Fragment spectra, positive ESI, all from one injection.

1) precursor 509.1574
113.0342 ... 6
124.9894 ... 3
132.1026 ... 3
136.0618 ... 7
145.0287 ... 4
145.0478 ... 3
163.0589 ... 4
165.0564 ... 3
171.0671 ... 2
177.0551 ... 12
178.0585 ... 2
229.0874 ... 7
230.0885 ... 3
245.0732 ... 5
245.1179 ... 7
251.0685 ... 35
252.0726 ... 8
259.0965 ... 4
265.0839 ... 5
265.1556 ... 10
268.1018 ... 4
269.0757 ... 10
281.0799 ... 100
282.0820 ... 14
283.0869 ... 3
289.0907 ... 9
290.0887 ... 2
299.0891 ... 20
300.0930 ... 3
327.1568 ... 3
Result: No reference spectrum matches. No confident formula. Small ions: 136.0618 C5H6N5+, 113.0342 C4H5N2O2+. Retention 0.5 min.

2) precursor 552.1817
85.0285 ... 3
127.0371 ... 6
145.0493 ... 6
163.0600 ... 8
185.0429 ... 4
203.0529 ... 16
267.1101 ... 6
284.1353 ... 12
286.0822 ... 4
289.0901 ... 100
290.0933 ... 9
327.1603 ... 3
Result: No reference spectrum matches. No confident formula. Retention 0.5 min.

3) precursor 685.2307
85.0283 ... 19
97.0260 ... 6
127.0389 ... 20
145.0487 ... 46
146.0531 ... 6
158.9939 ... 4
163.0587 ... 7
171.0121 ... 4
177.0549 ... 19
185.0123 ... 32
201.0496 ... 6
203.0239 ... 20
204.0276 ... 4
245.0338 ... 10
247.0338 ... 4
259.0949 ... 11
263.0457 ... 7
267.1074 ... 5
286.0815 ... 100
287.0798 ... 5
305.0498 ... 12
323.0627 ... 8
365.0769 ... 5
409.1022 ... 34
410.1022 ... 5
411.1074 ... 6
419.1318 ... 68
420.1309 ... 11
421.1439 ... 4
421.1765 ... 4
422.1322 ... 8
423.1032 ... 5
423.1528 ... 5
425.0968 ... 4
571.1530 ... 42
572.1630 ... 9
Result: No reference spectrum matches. No confident formula. Small ions: 127.0389 C6H7O3+, 85.0283 C4H5O2+. Retention 0.6 min.

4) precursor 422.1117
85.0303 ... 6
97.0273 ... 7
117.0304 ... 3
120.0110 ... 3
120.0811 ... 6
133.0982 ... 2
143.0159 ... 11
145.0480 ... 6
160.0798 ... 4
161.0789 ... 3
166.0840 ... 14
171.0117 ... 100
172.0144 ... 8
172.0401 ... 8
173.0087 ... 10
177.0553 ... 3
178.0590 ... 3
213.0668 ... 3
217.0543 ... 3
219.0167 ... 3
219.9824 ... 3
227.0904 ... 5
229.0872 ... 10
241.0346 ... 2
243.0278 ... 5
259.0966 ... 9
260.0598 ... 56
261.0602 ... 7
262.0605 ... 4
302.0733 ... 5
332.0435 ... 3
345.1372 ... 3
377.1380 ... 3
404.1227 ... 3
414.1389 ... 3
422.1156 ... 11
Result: C16H24NO10S+; most likely C16H23NO10S as [M+H]+. No structure assigned. Retention 0.7 min.
Peak formulas, by exact mass: 120.0811 = C8H10N+; 143.0159 = C6H7O2S+; 171.0117 = C7H7O3S+; 172.0401 = C10H6NO2+; 173.0087 = C6H5O6+; 227.0904 = C11H15O5+; 243.0278 = C13H7O5+; 259.0966 = C15H15O4+; 260.0598 = C10H14NO5S+; 422.1156 = C16H24NO10S+ (precursor)

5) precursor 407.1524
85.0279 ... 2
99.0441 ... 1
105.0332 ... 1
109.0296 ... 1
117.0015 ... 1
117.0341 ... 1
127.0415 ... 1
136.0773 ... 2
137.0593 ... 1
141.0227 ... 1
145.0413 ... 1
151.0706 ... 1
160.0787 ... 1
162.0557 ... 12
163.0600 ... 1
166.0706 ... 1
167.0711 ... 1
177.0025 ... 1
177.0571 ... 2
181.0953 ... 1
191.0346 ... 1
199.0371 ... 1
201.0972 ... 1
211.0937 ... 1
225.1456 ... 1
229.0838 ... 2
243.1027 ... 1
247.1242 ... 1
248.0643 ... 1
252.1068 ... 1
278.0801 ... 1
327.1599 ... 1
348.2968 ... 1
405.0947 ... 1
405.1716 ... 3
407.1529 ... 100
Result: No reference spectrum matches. No confident formula. Small ions: 167.0711 C9H11O3+, 99.0441 C5H7O2+, 85.0279 C4H5O2+. Retention 1.1 min.

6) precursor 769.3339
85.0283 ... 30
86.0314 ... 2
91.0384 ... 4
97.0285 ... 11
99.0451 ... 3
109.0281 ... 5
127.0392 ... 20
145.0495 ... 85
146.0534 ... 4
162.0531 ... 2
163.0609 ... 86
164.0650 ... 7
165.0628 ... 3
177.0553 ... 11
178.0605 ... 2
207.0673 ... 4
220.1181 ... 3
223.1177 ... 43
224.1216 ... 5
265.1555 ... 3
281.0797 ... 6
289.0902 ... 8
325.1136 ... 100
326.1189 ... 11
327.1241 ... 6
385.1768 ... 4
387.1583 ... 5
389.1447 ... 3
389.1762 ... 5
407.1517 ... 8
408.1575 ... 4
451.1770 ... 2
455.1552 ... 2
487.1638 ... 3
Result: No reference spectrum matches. No confident formula. Small ions: 127.0392 C6H7O3+, 97.0285 C5H5O2+, 85.0283 C4H5O2+. Retention 1.1 min.

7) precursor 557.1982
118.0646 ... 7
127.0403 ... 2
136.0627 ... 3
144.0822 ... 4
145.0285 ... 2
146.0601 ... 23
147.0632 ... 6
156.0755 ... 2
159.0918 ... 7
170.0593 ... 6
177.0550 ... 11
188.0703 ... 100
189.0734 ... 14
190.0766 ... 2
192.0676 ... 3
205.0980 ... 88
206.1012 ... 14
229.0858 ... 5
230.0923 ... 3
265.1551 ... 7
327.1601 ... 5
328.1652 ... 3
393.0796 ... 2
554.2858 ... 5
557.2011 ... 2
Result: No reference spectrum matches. No confident formula. Small ions: 159.0918 C10H11N2+, 118.0646 C8H8N+. Retention 1.3 min.

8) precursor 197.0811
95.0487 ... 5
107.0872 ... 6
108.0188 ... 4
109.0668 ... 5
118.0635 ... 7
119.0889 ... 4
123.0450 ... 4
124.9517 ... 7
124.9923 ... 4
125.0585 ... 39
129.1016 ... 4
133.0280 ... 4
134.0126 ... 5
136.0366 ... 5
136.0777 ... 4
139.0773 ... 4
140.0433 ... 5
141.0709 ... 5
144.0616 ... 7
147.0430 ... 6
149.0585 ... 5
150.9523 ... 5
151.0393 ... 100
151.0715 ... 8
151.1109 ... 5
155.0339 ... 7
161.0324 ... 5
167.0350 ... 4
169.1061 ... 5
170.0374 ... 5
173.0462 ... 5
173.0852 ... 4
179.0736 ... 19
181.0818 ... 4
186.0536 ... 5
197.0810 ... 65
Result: C10H13O4+; most likely C10H12O4 as [M+H]+. No structure assigned. Retention 1.5 min.
Peak formulas, by exact mass: 95.0487 = C6H7O+; 123.0450 = C7H7O2+ loss of C3H6O2; 133.0280 = C8H5O2+ loss of C2H8O2; 151.0393 = C8H7O3+ loss of C2H6O; 155.0339 = C7H7O4+ loss of C3H6; 197.0810 = C10H13O4+ (precursor)

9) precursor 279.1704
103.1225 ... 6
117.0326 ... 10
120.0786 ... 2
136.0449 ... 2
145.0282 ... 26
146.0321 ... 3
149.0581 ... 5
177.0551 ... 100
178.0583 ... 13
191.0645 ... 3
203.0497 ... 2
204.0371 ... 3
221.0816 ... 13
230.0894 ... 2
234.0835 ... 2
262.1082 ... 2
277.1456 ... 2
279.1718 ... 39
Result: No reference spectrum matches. Tentative formulas, best first: C15H23N2O3+ (score 0.40, explains 38%). Small ions: 103.1225 C5H15N2+. Retention 1.7 min.

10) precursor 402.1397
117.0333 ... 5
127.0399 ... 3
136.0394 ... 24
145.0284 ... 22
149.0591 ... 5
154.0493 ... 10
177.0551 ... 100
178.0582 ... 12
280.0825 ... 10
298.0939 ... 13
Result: Tentative composition C17H24NO10+. Retention 1.7 min.
Peak formulas, by exact mass: 117.0333 = C8H5O+; 136.0394 = C7H6NO2+; 145.0284 = C9H5O2+; 149.0591 = C9H9O2+; 154.0493 = C7H8NO3+; 177.0551 = C10H9O3+; 280.0825 = C13H14NO6+

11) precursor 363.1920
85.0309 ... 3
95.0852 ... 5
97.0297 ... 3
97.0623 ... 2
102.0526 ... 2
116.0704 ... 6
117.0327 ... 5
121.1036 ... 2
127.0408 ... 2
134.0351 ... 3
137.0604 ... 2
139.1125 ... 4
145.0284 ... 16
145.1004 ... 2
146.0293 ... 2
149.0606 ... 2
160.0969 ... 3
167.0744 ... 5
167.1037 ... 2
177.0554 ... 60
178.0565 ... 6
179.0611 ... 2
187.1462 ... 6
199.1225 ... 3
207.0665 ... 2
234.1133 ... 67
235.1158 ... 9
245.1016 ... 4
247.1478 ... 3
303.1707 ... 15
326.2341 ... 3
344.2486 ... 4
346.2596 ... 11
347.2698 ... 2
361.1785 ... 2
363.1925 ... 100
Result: C19H27N2O5+; most likely C19H26N2O5 as [M+H]+. No structure assigned. Retention 1.7 min.
Peak formulas, by exact mass: 95.0852 = C7H11+; 116.0704 = C5H10NO2+; 117.0327 = C8H5O+; 139.1125 = C9H15O+; 145.0284 = C9H5O2+; 177.0554 = C10H9O3+; 234.1133 = C13H16NO3+; 303.1707 = C17H23N2O3+ loss of C2H4O2; 363.1925 = C19H27N2O5+ (precursor)

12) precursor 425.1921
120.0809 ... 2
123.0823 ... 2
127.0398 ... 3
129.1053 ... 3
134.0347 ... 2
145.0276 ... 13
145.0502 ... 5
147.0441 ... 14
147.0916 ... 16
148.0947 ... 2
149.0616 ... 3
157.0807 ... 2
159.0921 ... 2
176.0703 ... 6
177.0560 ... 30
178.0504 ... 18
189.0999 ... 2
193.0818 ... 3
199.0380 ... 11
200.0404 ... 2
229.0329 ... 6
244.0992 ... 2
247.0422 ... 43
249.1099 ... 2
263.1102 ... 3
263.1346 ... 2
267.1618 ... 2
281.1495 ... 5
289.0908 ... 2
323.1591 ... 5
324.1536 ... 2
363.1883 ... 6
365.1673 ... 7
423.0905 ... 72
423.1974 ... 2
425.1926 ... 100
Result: Composition C20H29N2O8+; not identified further. This ion alone may not settle the call. Retention 1.7 min.

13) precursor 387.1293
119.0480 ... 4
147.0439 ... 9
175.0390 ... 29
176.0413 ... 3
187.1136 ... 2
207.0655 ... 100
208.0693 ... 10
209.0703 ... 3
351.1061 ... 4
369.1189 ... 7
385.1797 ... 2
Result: Likely Sinapoylhexoside, COc1cc(C=CC(=O)OC2OC(CO)C(O)C(O)C2O)cc(OC)c1O or a close isomer (C17H22O10, [M+H]+). Class: Cinnamic acids and derivatives. Retention 1.9 min.
Ranked candidates for C17H22O10 [M+H]+: COc1cc(C=CC(=O)OCC2OC(O)C(O)C(O)C2O)cc(OC)c1O, p=0.11; Sinapoylhexoside, COc1cc(C=CC(=O)OC2OC(CO)C(O)C(O)C2O)cc(OC)c1O, p=0.10; not listed, p=0.79
Peak formulas, by exact mass: 147.0439 = C9H7O2+; 175.0390 = C10H7O3+; 207.0655 = C11H11O4+; 369.1189 = C17H21O9+ loss of H2O

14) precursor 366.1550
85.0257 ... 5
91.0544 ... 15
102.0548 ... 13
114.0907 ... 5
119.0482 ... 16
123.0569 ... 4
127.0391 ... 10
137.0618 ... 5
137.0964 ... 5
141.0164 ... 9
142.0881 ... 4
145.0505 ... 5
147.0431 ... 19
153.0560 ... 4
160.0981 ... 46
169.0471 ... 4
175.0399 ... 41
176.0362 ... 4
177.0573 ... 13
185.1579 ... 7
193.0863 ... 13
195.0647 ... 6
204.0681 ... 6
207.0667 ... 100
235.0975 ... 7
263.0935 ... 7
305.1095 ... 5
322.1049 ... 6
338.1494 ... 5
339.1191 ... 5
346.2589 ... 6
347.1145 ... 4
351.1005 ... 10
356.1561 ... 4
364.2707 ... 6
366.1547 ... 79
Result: Composition C18H24NO7+; not identified further. A better scan would help confirm this. Retention 1.9 min.

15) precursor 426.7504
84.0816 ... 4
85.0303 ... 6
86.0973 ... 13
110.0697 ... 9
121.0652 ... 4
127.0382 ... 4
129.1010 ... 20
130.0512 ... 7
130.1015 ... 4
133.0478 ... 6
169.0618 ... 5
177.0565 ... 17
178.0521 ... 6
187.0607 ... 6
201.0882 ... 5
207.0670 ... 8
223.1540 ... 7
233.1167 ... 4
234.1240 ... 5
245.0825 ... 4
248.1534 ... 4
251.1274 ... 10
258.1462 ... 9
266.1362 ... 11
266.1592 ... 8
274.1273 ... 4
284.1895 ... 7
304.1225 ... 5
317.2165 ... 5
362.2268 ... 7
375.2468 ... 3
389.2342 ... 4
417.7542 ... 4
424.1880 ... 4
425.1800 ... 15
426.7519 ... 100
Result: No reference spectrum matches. No confident formula. Small ions: 121.0652 C8H9O+, 84.0816 C5H10N+. Often a marker: 84.0816 (lysine or pipecolate immonium); isomers are possible. Retention 1.9 min.

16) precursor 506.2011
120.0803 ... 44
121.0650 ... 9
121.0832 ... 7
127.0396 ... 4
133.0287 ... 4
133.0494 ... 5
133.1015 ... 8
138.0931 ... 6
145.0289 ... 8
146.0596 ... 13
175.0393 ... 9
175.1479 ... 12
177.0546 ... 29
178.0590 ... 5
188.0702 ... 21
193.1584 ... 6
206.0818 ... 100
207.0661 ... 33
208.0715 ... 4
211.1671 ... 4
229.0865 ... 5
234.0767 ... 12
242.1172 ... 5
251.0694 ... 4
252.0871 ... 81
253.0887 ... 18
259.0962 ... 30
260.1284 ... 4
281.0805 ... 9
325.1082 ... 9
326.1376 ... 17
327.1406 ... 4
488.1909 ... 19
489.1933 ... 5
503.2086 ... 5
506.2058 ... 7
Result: Tentative composition C25H32NO10+. Retention 1.9 min.
Peak formulas, by exact mass: 120.0803 = C8H10N+; 121.0650 = C8H9O+; 127.0396 = C6H7O3+; 133.0287 = C8H5O2+; 133.0494 = C5H9O4+; 133.1015 = C10H13+; 145.0289 = C9H5O2+; 146.0596 = C9H8NO+; 175.0393 = C10H7O3+; 175.1479 = C13H19+; 177.0546 = C10H9O3+; 188.0702 = C11H10NO2+; 193.1584 = C13H21O+; 206.0818 = C11H12NO3+; 207.0661 = C11H11O4+; 229.0865 = C14H13O3+; 234.0767 = C12H12NO4+; 242.1172 = C15H16NO2+; 251.0694 = C16H11O3+; 252.0871 = C12H14NO5+; 259.0962 = C15H15O4+; 260.1284 = C15H18NO3+; 281.0805 = C17H13O4+; 325.1082 = C19H17O5+; 326.1376 = C19H20NO4+; 488.1909 = C25H30NO9+ loss of H2O; 506.2058 = C25H32NO10+ (precursor)

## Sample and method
Organism: Citrus sinensis
Instrument: maXis 4G
Preparation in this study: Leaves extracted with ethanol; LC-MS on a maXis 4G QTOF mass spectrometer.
Extract: ethanol
Method: maXis 4G LC-MS
Material: leaf
Title: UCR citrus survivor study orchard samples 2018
